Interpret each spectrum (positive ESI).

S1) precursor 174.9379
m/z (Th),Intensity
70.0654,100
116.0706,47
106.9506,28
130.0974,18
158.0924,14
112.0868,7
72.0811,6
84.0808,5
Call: Likely salt cluster ion: C2H2O4Na2K+. RT = 58 s

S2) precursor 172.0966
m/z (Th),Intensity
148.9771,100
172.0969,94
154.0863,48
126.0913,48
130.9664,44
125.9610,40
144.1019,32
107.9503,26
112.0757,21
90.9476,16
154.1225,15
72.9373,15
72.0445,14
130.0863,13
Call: Ion formula C8H14NO3+; adduct and structure open. RT = 40 s

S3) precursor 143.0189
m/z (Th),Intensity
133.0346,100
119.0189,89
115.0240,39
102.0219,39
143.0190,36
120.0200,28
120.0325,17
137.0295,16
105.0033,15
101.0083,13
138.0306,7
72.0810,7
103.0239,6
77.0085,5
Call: Likely magnesium adduct ion: MgC4H7O4+. RT = 52 s

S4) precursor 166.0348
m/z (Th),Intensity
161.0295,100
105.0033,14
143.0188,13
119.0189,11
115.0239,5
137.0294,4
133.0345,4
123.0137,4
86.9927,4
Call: Likely magnesium adduct ion: MgC6H8NO3+. RT = 53 s

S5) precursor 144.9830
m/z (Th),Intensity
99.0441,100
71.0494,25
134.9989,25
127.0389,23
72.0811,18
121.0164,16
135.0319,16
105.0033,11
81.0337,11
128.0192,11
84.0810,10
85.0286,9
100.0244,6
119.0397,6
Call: Formula: undetermined. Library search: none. RT = 54 s

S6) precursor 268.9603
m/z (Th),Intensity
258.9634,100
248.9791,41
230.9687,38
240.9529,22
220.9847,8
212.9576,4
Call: Likely inorganic or metal-containing ion. RT = 55 s

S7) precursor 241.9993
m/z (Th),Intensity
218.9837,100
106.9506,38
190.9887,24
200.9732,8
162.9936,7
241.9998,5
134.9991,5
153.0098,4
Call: Likely inorganic or metal-containing ion. RT = 57 s

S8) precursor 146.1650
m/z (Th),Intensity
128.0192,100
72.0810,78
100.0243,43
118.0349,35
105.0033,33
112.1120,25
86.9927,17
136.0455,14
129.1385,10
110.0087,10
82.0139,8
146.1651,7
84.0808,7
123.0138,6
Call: Ion formula C7H20N3+; adduct and structure open. Some main peaks are unassigned, so the spectrum may be mixed. RT = 53 s

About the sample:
Source: Solanum lycopersicum
Mass spectrometer: Q Exactive
Preparation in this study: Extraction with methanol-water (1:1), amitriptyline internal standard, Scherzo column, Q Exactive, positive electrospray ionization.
Material: Seedling
Method: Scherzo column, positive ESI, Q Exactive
Extract: methanol-water (1:1)
Time: 2 days post planting
Dataset: Tomato Endophyte Positive Mode
